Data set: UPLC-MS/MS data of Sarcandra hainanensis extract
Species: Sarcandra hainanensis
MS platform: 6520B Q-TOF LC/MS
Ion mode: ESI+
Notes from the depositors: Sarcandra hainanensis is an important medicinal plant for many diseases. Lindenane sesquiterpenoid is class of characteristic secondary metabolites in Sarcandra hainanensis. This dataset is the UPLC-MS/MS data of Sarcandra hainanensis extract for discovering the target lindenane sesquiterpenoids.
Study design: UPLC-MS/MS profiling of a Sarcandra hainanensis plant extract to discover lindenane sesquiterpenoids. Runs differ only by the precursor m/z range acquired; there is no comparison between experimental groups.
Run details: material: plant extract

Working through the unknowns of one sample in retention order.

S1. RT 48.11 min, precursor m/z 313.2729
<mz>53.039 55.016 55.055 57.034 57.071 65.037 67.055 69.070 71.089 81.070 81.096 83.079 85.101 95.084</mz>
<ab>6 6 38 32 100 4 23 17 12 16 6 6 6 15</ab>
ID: Likely the lipid MG 16:0 (C19H38O4, [M+H-H2O]+). (p = 0.83).
Annotated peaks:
53.039 C4H5+
55.016 C3H3O+
55.055 C4H7+
57.034 C3H5O+
57.071 C4H9+
67.055 C5H7+
69.070 C5H9+
81.070 C6H9+
85.101 C6H13+
95.084 C7H11+

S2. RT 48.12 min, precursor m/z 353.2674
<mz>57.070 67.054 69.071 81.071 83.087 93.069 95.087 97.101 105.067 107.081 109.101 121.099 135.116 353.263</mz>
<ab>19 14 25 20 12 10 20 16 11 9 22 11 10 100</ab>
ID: Tentative composition C19H38NaO4+. (p = 0.59).
Annotated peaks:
57.070 C4H9+
67.054 C5H7+
69.071 C5H9+
93.069 C7H9+
97.101 C7H13+
109.101 C8H13+
135.116 C10H15+
353.263 C19H38NaO4+ precursor

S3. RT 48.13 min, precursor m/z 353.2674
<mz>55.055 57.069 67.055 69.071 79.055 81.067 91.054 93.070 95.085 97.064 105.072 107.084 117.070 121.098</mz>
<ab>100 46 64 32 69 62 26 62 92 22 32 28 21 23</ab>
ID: Likely the lipid MG 18:3 (C21H36O4, [M+H]+). (p = 0.73).
Annotated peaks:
55.055 C4H7+
57.069 C4H9+
67.055 C5H7+
79.055 C6H7+
91.054 C7H7+
93.070 C7H9+
95.085 C7H11+
97.064 C6H9O+
107.084 C8H11+
117.070 C9H9+

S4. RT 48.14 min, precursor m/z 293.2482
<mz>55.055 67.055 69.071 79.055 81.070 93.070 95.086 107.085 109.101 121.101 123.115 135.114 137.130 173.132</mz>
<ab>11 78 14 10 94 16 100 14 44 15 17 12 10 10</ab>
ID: A weak lead: FA 18:3 methyl ester, C19H32O2, [M+H]+. (p = 0.59).
Annotated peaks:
55.055 C4H7+
67.055 C5H7+
69.071 C5H9+
81.070 C6H9+
93.070 C7H9+
95.086 C7H11+
107.085 C8H11+
109.101 C8H13+
123.115 C9H15+

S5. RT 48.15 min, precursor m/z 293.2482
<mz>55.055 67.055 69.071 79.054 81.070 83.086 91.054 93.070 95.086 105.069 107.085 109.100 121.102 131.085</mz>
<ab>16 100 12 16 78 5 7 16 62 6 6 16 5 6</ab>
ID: A weak lead: FA 18:3 methyl ester, C19H32O2, [M+H]+. (p = 0.58).
Annotated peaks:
55.055 C4H7+
67.055 C5H7+
69.071 C5H9+
79.054 C6H7+
81.070 C6H9+
83.086 C6H11+
91.054 C7H7+
93.070 C7H9+
95.086 C7H11+
105.069 C8H9+
107.085 C8H11+
109.100 C8H13+

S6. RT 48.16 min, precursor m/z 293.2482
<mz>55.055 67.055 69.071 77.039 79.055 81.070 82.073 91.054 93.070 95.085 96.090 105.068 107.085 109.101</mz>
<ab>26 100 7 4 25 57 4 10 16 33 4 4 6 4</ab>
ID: A weak lead: FA 18:3 methyl ester, C19H32O2, [M+H]+. (p = 0.52).
Annotated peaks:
55.055 C4H7+
67.055 C5H7+
69.071 C5H9+
77.039 C6H5+
79.055 C6H7+
81.070 C6H9+
91.054 C7H7+
93.070 C7H9+
95.085 C7H11+
105.068 C8H9+
107.085 C8H11+

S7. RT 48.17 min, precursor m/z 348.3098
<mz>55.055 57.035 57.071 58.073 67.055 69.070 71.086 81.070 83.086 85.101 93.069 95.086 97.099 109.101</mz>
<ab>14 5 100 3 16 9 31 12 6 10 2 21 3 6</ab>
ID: A weak lead: MG 16:0, C19H38O4, [M+NH4]+. (p = 0.66).
Annotated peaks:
55.055 C4H7+
57.071 C4H9+
67.055 C5H7+
69.070 C5H9+
71.086 C5H11+
81.070 C6H9+
83.086 C6H11+
85.101 C6H13+
95.086 C7H11+
109.101 C8H13+

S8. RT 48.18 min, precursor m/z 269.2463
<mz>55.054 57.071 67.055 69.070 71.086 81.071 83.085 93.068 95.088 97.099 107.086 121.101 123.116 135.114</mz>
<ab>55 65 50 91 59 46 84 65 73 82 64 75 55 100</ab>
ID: Composition C17H33O2+; not identified further. Class: Fatty Acyls. (p = 1.00).
Structure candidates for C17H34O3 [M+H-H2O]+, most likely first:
methyl 7-hydroxyhexadecanoate, CCCCCCCCCC(O)CCCCCC(=O)OC (7%)
methyl 10-hydroxyhexadecanoate, CCCCCCC(O)CCCCCCCCC(=O)OC (7%)
methyl 8-hydroxyhexadecanoate, CCCCCCCCC(O)CCCCCCC(=O)OC (6%)
methyl 6-hydroxyhexadecanoate, CCCCCCCCCCC(O)CCCCC(=O)OC (5%)
methyl 9-hydroxyhexadecanoate, CCCCCCCC(O)CCCCCCCC(=O)OC (3%)
other (72%)
Annotated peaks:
55.054 C4H7+
57.071 C4H9+
67.055 C5H7+
69.070 C5H9+
71.086 C5H11+
81.071 C6H9+
83.085 C6H11+
93.068 C7H9+
97.099 C7H13+
107.086 C8H11+
123.116 C9H15+

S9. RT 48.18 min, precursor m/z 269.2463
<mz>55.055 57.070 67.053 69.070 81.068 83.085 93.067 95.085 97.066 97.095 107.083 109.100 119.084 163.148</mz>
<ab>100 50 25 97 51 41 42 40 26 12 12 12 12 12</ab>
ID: Likely formula C17H32O2 ([M+H]+, ion C17H33O2+). (p = 0.73).
Annotated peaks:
55.055 C4H7+
57.070 C4H9+
67.053 C5H7+
69.070 C5H9+
81.068 C6H9+
83.085 C6H11+
95.085 C7H11+
97.066 C6H9O+
109.100 C8H13+
119.084 C9H11+

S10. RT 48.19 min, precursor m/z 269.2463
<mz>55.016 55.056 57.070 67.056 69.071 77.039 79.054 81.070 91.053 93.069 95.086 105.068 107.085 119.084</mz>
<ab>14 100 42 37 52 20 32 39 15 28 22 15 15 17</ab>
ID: Composition C17H33O2+; not identified further. (p = 1.00).
Annotated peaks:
55.016 C3H3O+
57.070 C4H9+
77.039 C6H5+
79.054 C6H7+
81.070 C6H9+
91.053 C7H7+
93.069 C7H9+
95.086 C7H11+
105.068 C8H9+
107.085 C8H11+
119.084 C9H11+

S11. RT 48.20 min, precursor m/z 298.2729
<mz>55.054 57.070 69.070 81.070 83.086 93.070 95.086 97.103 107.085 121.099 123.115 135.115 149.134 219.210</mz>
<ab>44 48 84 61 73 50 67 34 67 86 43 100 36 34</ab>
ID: Tentatively ethenyl (Z)-hexadec-9-enoate, C=COC(=O)CCCCCCCC=CCCCCCC or a related isomer (C18H32O2, [M+NH4]+). (p = 0.56).
Structure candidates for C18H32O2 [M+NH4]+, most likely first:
ethenyl (Z)-hexadec-9-enoate, C=COC(=O)CCCCCCCC=CCCCCCC (56%)
other (44%)
Annotated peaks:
55.054 C4H7+
57.070 C4H9+
69.070 C5H9+
81.070 C6H9+
83.086 C6H11+
93.070 C7H9+
95.086 C7H11+
107.085 C8H11+
123.115 C9H15+
135.115 C10H15+
219.210 C16H27+ loss of C2H9NO2

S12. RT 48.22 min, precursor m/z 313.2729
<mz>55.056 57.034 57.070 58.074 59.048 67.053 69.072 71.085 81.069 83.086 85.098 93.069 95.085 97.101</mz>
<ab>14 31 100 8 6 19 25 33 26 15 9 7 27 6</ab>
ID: A weak lead: MG 16:0, C19H38O4, [M+H-H2O]+. (p = 0.52).
Annotated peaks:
55.056 C4H7+
57.034 C3H5O+
57.070 C4H9+
59.048 C3H7O+
67.053 C5H7+
71.085 C5H11+
81.069 C6H9+
83.086 C6H11+
93.069 C7H9+
95.085 C7H11+
97.101 C7H13+

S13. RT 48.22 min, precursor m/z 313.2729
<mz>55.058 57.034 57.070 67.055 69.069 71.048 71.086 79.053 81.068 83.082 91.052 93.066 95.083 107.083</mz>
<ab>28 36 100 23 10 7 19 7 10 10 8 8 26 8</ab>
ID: Composition C19H37O3+; not identified further. This scan alone may not settle the call. (p = 0.95).
Annotated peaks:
57.034 C3H5O+
57.070 C4H9+
67.055 C5H7+
69.069 C5H9+
71.048 C4H7O+
71.086 C5H11+
79.053 C6H7+
81.068 C6H9+
107.083 C8H11+

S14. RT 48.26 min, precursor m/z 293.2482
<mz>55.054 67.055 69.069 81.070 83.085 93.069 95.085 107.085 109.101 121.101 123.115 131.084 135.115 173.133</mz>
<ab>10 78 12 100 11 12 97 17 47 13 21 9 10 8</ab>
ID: A weak lead: FA 18:3 methyl ester, C19H32O2, [M+H]+. (p = 0.59).
Annotated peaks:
55.054 C4H7+
67.055 C5H7+
69.069 C5H9+
81.070 C6H9+
83.085 C6H11+
93.069 C7H9+
95.085 C7H11+
107.085 C8H11+
109.101 C8H13+
123.115 C9H15+
135.115 C10H15+

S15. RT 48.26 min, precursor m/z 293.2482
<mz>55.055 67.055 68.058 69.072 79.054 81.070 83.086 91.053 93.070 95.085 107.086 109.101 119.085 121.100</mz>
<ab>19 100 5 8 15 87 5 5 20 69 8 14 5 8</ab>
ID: A weak lead: FA 18:3 methyl ester, C19H32O2, [M+H]+. (p = 0.58).
Annotated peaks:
55.055 C4H7+
67.055 C5H7+
79.054 C6H7+
81.070 C6H9+
83.086 C6H11+
91.053 C7H7+
93.070 C7H9+
95.085 C7H11+
107.086 C8H11+
109.101 C8H13+
119.085 C9H11+

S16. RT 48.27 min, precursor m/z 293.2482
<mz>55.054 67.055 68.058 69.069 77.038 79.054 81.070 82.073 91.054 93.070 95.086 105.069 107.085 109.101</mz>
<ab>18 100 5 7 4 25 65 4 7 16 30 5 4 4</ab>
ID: A weak lead: FA 18:3 methyl ester, C19H32O2, [M+H]+. (p = 0.52).
Annotated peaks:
55.054 C4H7+
67.055 C5H7+
69.069 C5H9+
77.038 C6H5+
79.054 C6H7+
81.070 C6H9+
91.054 C7H7+
93.070 C7H9+
95.086 C7H11+
105.069 C8H9+
107.085 C8H11+
109.101 C8H13+

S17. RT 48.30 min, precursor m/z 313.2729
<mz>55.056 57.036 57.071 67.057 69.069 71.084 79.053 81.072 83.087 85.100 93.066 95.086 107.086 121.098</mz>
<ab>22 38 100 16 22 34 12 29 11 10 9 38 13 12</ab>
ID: Composition C19H37O3+; not identified further. This scan alone may not settle the call. (p = 0.98).
Structure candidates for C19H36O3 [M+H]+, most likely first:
Glycidyl Palmitate, CCCCCCCCCCCCCCCC(=O)OCC1CO1 (8%)
other (92%)
Annotated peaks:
57.071 C4H9+
69.069 C5H9+
71.084 C5H11+
79.053 C6H7+
85.100 C6H13+
95.086 C7H11+
107.086 C8H11+

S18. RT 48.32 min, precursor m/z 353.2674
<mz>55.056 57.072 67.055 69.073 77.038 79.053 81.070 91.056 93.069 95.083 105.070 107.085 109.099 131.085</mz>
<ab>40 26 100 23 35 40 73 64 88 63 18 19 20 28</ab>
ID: Likely the lipid MG 18:3 (C21H36O4, [M+H]+). (p = 0.76).
Annotated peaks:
67.055 C5H7+
77.038 C6H5+
79.053 C6H7+
81.070 C6H9+
93.069 C7H9+
105.070 C8H9+
107.085 C8H11+

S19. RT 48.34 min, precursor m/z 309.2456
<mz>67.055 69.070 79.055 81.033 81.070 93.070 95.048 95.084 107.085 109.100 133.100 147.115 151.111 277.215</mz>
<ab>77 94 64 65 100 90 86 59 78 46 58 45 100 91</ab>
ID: By mass alone: 93.070 C7H9+, 81.070 C6H9+, 79.055 C6H7+, 69.070 C5H9+, 67.055 C5H7+. No formula scored well. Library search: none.

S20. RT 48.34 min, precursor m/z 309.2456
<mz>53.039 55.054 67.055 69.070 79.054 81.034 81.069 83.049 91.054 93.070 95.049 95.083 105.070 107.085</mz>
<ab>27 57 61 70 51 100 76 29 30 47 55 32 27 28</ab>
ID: By mass alone: 107.085 C8H11+, 93.070 C7H9+, 91.054 C7H7+, 79.054 C6H7+, 69.070 C5H9+, 67.055 C5H7+, 55.054 C4H7+, 53.039 C4H5+. No formula scored well. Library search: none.

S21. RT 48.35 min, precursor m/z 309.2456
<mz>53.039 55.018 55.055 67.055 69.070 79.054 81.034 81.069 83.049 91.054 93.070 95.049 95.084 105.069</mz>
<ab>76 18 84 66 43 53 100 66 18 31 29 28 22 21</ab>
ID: By mass alone: 93.070 C7H9+, 91.054 C7H7+, 79.054 C6H7+, 69.070 C5H9+, 67.055 C5H7+, 55.055 C4H7+, 55.018 C3H3O+, 53.039 C4H5+. No formula scored well. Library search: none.

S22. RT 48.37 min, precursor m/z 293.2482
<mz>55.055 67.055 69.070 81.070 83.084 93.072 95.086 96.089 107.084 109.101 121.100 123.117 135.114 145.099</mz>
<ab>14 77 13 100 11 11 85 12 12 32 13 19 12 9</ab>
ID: A weak lead: FA 18:3 methyl ester, C19H32O2, [M+H]+. (p = 0.59).
Annotated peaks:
55.055 C4H7+
67.055 C5H7+
69.070 C5H9+
81.070 C6H9+
83.084 C6H11+
95.086 C7H11+
107.084 C8H11+
109.101 C8H13+
123.117 C9H15+

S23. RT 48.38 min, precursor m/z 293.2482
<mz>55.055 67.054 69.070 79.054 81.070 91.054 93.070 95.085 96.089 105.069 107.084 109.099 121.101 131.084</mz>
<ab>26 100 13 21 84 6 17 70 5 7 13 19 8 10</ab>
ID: A weak lead: FA 18:3 methyl ester, C19H32O2, [M+H]+. (p = 0.58).
Annotated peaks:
55.055 C4H7+
67.054 C5H7+
69.070 C5H9+
79.054 C6H7+
81.070 C6H9+
91.054 C7H7+
93.070 C7H9+
95.085 C7H11+
105.069 C8H9+
107.084 C8H11+
109.099 C8H13+

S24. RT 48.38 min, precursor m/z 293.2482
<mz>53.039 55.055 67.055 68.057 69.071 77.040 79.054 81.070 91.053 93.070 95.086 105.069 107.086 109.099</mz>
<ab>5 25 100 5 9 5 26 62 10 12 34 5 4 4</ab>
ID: A weak lead: FA 18:3 methyl ester, C19H32O2, [M+H]+. (p = 0.52).
Annotated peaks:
53.039 C4H5+
55.055 C4H7+
67.055 C5H7+
79.054 C6H7+
81.070 C6H9+
91.053 C7H7+
93.070 C7H9+
95.086 C7H11+
105.069 C8H9+
107.086 C8H11+
109.099 C8H13+

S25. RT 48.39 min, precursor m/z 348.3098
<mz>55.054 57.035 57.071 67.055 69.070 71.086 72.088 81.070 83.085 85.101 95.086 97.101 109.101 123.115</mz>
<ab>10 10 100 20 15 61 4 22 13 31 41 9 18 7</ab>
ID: A weak lead: MG 16:0, C19H38O4, [M+NH4]+. (p = 0.66).
Annotated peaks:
55.054 C4H7+
57.035 C3H5O+
57.071 C4H9+
67.055 C5H7+
69.070 C5H9+
71.086 C5H11+
81.070 C6H9+
83.085 C6H11+
85.101 C6H13+
95.086 C7H11+
97.101 C7H13+
109.101 C8H13+
123.115 C9H15+

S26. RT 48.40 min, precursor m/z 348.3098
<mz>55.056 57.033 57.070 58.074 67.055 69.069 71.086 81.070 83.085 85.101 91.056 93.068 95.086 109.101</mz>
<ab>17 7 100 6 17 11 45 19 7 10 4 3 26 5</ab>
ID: A weak lead: MG 16:0, C19H38O4, [M+NH4]+. (p = 0.66).
Annotated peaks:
57.033 C3H5O+
57.070 C4H9+
67.055 C5H7+
69.069 C5H9+
71.086 C5H11+
81.070 C6H9+
83.085 C6H11+
85.101 C6H13+
95.086 C7H11+
109.101 C8H13+

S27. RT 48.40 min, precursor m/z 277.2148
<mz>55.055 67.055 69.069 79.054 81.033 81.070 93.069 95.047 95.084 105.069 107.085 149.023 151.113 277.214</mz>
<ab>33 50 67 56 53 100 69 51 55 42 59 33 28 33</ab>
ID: Composition C18H29O2+; not identified further. This scan alone may not settle the call. (p = 0.96).
Annotated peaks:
55.055 C4H7+
67.055 C5H7+
69.069 C5H9+
79.054 C6H7+
81.033 C5H5O+
81.070 C6H9+
93.069 C7H9+
95.047 C6H7O+
95.084 C7H11+
105.069 C8H9+
107.085 C8H11+
277.214 C18H29O2+ precursor

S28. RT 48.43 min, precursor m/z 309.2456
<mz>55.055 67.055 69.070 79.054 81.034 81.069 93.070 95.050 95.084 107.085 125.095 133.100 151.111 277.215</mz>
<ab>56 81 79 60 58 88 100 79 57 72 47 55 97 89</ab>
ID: By mass alone: 107.085 C8H11+, 93.070 C7H9+, 79.054 C6H7+, 69.070 C5H9+, 67.055 C5H7+, 55.055 C4H7+. No formula scored well. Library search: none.

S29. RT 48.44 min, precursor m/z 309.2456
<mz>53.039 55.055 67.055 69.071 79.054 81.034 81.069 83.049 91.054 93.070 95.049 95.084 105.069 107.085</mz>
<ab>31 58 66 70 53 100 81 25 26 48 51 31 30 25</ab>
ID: By mass alone: 107.085 C8H11+, 93.070 C7H9+, 91.054 C7H7+, 79.054 C6H7+, 69.071 C5H9+, 67.055 C5H7+, 55.055 C4H7+, 53.039 C4H5+. No formula scored well. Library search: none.
